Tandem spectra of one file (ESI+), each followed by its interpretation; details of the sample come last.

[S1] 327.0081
MAJOR, above 25% of base peak: 98.984
MODERATE, 5-25%: 125.096 [C8H13O+]; 174.992; 189.112
MINOR, below 5%: 81.070; 95.016; 95.086; 97.101; 107.086; 109.101; 121.101
Interpretation: Tentative composition C9H19Cl3O4P+. Confidence 0.80. Retention 565 s.
Possible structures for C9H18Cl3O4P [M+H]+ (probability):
  Tris(2-chloropropyl) phosphate, CC(Cl)COP(=O)(OCC(C)Cl)OCC(C)Cl 37%
  Tris(1-chloro-2-propyl)phosphate, CC(CCl)OP(=O)(OC(C)CCl)OC(C)CCl 17%
  bis(1-chloropropan-2-yl) 2-chloropropyl phosphate, CC(Cl)COP(=O)(OC(C)CCl)OC(C)CCl 6%
  1-chloropropan-2-yl bis(2-chloropropyl) phosphate, CC(Cl)COP(=O)(OCC(C)Cl)OC(C)CCl 4%
  Tris(3-chloropropyl) phosphate, O=P(OCCCCl)(OCCCCl)OCCCCl 4%
  none of these 32%

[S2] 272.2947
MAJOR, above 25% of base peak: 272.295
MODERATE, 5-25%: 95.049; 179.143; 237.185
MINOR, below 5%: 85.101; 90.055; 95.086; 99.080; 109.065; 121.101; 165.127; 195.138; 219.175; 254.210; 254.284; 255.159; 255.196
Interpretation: Precursor loses H2O to 254.284. Fragments with one fitting formula: 85.101 C6H13+. Retention 594 s.

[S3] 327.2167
MAJOR, above 25% of base peak: 98.984; 101.060 [C5H9O2+]; 111.044 [C6H7O2+]; 129.055 [C6H9O3+]; 163.148 [C12H19+]; 181.159 [C12H21O+]
MODERATE, 5-25%: 81.070 [C6H9+]; 83.049 [C5H7O+]; 83.086 [C6H11+]; 91.054 [C7H7+]; 95.086 [C7H11+]; 97.101 [C7H13+]; 107.086 [C8H11+]; 109.102 [C8H13+]; 121.102 [C9H13+]; 125.097 [C8H13O+]; 147.065 [C6H11O4+]
MINOR, below 5%: 93.071 [C7H9+]; 95.050; 105.070; 111.081 [C7H11O+]; 115.076; 123.117; 124.907; 133.103; 135.117; 149.097; 174.994; 199.169; 291.196 [C18H27O3+ (2 H2O lost)]
Interpretation: Tentative composition C18H31O5+. Confidence 0.85. Retention 577 s.

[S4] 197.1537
MAJOR, above 25% of base peak: 141.055; 141.091 [C8H13O2+ (C4H8 lost)]; 197.154 [C12H21O2+ (precursor)]
MODERATE, 5-25%: 83.049 [C5H7O+]; 95.049 [C6H7O+]; 95.086 [C7H11+]; 97.028 [C5H5O2+]; 99.044 [C5H7O2+ (C7H14 lost)]; 123.044; 151.112 [C10H15O+ (C2H6O lost)]; 179.107
MINOR, below 5%: 109.101 [C8H13+ (C4H8O2 lost)]; 113.060 [C6H9O2+ (C6H12 lost)]; 123.081; 127.075; 165.070; 179.143
Interpretation: Ion C12H21O2+, likely [M+H]+ of C12H20O2; structure open. Confidence 0.88. Retention 595 s.

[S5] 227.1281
MAJOR, above 25% of base peak: 90.977; 95.086 [C7H11+]; 107.086 [C8H11+]; 135.117 [C10H15+ (C2H4O4 lost)]; 163.112 [C11H15O+ (CH2O2 + H2O lost)]; 227.128 [C12H19O4+ (precursor)]
MODERATE, 5-25%: 81.070 [C6H9+]; 83.050 [C5H7O+]; 83.086 [C6H11+]; 93.070 [C7H9+]; 97.065 [C6H9O+]; 109.101 [C8H13+]; 121.101 [C9H13+]; 123.117 [C9H15+]; 125.097 [C8H13O+]; 145.101 [C11H13+ (CH6O4 lost)]; 181.122 [C11H17O2+ (CH2O2 lost)]; 209.153
MINOR, below 5%: 79.055 [C6H7+]; 84.960; 85.102 [C6H13+]; 97.102 [C7H13+]; 100.112; 107.050 [C7H7O+]; 109.065 [C7H9O+]; 119.086 [C9H11+]; 121.065 [C8H9O+]; 127.076 [C7H11O2+]; 139.076 [C8H11O2+ (C4H8O2 lost)]; 149.133 [C11H17+ (CH2O4 lost)]; 158.964; 163.149; 200.036; 209.071
Interpretation: Ion C12H19O4+, likely [M+H]+ of C12H18O4; structure open. Confidence 0.80. Retention 566 s.

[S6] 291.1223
MAJOR, above 25% of base peak: 273.112 [C16H17O4+ (H2O lost)]
MODERATE, 5-25%: 291.124 [C16H19O5+ (precursor)]
MINOR, below 5%: 273.185
Interpretation: Tentative composition C16H19O5+. Confidence 0.65. Retention 570 s.

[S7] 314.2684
MAJOR, above 25% of base peak: 175.148; 228.196 [C13H26NO2+ (C5H10O lost)]
MODERATE, 5-25%: 81.070 [C6H9+]; 83.086 [C6H11+]; 95.086 [C7H11+]; 97.101 [C7H13+]; 109.101 [C8H13+]; 133.101 [C10H13+]; 193.159; 211.170 [C13H23O2+]; 229.180 [C13H25O3+ (C5H11N lost)]; 296.295
MINOR, below 5%: 93.070; 97.065; 107.086; 111.081; 119.086 [C9H11+]; 135.117; 137.096; 147.117 [C11H15+]; 149.133; 151.148 [C11H19+]; 278.220; 296.229
Interpretation: Tentative composition C18H36NO3+. This scan alone may not settle the call. Confidence 0.64. Retention 597 s.
Possible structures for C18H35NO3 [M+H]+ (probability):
  CCCCN(CCCC)C(=O)CCCCCCCCC(=O)O (in silico) 9%
  10-(octylamino)-10-oxodecanoic acid, CCCCCCCCNC(=O)CCCCCCCCC(=O)O 6%
  none of these 85%

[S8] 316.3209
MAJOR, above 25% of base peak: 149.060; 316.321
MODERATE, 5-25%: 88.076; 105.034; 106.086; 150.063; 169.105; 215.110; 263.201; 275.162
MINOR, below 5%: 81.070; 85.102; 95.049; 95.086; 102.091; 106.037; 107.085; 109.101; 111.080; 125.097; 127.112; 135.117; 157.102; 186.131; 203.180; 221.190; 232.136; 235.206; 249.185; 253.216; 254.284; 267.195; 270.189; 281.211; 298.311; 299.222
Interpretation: Tentative composition C19H42NO2+. This scan alone may not settle the call. Retention 595 s.

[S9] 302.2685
MAJOR, above 25% of base peak: 116.071 [C5H10NO2+]; 302.269 [C17H36NO3+ (precursor)]
MODERATE, 5-25%: 102.055 [C4H8NO2+]; 239.201 [C15H27O2+ (C2H9NO lost)]; 267.196
MINOR, below 5%: 86.060 [C4H8NO+]; 95.086 [C7H11+]; 107.086 [C8H11+]; 120.066; 151.112; 189.164 [C14H21+]; 224.237 [C15H30N+ (C2H6O3 lost)]; 249.185; 284.259 [C17H34NO2+ (H2O lost)]
Interpretation: [M+H]+ of C17H35NO3; a weak lead is CCCCCCCCCCCCCNC(C(=O)O)C(C)O or something close to it. Confidence 0.69. Retention 565 s.
Possible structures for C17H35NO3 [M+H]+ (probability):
  CCCCCCCCCCCCCNC(C(=O)O)C(C)O 69%
  none of these 31%

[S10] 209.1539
MAJOR, above 25% of base peak: 209.154 [C13H21O2+ (precursor)]
MODERATE, 5-25%: 84.960; 107.086 [C8H11+]; 121.101 [C9H13+ (C4H8O2 lost)]; 150.065; 163.148 [C12H19+ (CH2O2 lost)]
MINOR, below 5%: 77.063; 79.055 [C6H7+]; 83.085 [C6H11+]; 85.028 [C4H5O2+]; 93.070 [C7H9+]; 95.086 [C7H11+]; 99.044 [C5H7O2+]; 99.081 [C6H11O+]; 109.065 [C7H9O+]; 109.102 [C8H13+]; 111.117 [C8H15+ (C5H6O2 lost)]; 117.960; 125.096 [C8H13O+ (C5H8O lost)]; 131.086 [C10H11+ (C3H10O2 lost)]; 133.101 [C10H13+ (C3H8O2 lost)]; 135.081 [C9H11O+ (C4H10O lost)]; 135.117 [C10H15+ (C3H6O2 lost)]; 143.997; 149.132 [C11H17+ (C2H4O2 lost)]; 153.091 [C9H13O2+ (C4H8 lost)]; 157.169; 161.028; 167.106 [C10H15O2+ (C3H6 lost)]; 168.074; 173.132 [C13H17+ (2 H2O lost)]; 191.144 [C13H19O+ (H2O lost)]
Interpretation: Ion C13H21O2+, likely [M+H]+ of C13H20O2; structure open. Confidence 0.83. Retention 586 s.

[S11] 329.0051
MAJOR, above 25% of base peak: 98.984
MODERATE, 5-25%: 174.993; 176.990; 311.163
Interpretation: Tentative composition C9H19Cl3O4P+. The selected precursor is its M+2 isotope peak. Confidence 0.68. Retention 565 s.

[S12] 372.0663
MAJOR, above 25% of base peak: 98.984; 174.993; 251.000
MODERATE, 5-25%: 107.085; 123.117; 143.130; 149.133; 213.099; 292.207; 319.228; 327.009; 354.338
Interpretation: Precursor loses C2H7N to 327.009. Fragments with one fitting formula: 149.133 C11H17+, 143.130 C6H15N4+, 123.117 C9H15+, 107.085 C8H11+. Retention 561 s.

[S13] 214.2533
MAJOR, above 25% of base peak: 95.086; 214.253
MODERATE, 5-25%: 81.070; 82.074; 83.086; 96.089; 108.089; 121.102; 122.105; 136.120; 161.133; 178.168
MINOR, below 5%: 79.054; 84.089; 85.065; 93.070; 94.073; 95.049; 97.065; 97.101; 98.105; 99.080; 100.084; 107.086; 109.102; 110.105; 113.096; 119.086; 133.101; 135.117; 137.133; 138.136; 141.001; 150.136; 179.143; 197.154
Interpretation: Tentative composition C14H32N+. Retention 572 s.

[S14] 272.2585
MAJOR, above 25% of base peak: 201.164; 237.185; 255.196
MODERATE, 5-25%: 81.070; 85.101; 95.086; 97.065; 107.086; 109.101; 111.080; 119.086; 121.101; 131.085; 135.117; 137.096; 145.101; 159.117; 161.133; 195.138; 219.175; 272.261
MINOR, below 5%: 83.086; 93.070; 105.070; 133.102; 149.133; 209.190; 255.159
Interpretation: The ion is C16H34NO2+. Retention 583 s.

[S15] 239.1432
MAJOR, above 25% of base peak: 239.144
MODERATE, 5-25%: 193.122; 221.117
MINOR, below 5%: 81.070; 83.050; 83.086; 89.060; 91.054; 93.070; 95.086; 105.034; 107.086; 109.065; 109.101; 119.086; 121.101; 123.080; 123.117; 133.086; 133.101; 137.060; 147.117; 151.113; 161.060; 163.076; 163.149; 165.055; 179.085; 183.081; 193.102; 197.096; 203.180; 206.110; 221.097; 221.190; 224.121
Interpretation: Tentative composition C17H19O+. Possibly formed in the source. Retention 594 s.

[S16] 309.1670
MAJOR, above 25% of base peak: 309.168 [C15H26NaO5+ (precursor)]
MODERATE, 5-25%: 81.070 [C6H9+]; 107.086 [C8H11+]; 147.118 [C11H15+]; 165.091 [C10H13O2+]; 291.195
MINOR, below 5%: 83.086 [C6H11+]; 84.865; 91.055 [C7H7+]; 93.070 [C7H9+]; 95.085 [C7H11+]; 97.065 [C6H9O+]; 99.996; 111.081 [C7H11O+]; 121.101 [C9H13+]; 133.101 [C10H13+]; 135.117 [C10H15+]; 137.096 [C9H13O+]; 138.955; 143.086 [C11H11+]; 151.113 [C10H15O+]; 159.117 [C12H15+]; 163.077 [C10H11O2+]; 207.103 [C12H15O3+]; 273.187
Interpretation: Ion C15H26NaO5+, likely [M+Na]+ of C15H26O5; structure open. Another ion of the same compound would help confirm this. Confidence 0.82. Retention 582 s.

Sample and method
Source given for the study: environmental samples
MS platform: Q-Exactive
Preparation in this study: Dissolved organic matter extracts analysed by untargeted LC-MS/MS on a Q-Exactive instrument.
Method: Q-Exactive LC-MS/MS
Material: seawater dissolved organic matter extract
Dataset: DOM Scripps Pier - 02162016
Keywords: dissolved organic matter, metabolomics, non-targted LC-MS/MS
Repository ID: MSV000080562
